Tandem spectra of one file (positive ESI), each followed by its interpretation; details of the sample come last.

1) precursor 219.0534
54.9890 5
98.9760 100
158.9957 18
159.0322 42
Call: Likely metal adduct ion. Observed at 1.5 min.

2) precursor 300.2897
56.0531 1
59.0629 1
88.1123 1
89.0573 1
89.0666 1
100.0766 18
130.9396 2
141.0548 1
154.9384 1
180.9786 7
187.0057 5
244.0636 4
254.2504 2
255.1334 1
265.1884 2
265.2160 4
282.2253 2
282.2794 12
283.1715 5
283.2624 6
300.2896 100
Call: A weak lead: SPB 18:1;O2, C18H37NO2, [M+H]+. Observed at 1.6 min.
Annotated peaks: m/z 100.0766 C5H10NO+ | m/z 282.2794 C18H36NO+ (H2O lost) | m/z 283.2624 C18H35O2+ (NH3 lost) | m/z 300.2896 precursor

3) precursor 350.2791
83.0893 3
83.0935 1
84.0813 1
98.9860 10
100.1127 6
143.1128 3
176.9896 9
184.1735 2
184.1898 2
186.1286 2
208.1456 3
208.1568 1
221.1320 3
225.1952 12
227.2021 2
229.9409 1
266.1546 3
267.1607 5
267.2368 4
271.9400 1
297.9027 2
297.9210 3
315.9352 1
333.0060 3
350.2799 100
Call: Ion formula C20H36N3O2+; adduct and structure open. This scan alone may not settle the call. Observed at 1.6 min.

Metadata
Run type: standard
Method: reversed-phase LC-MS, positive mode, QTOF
Material: lipid standards
Study: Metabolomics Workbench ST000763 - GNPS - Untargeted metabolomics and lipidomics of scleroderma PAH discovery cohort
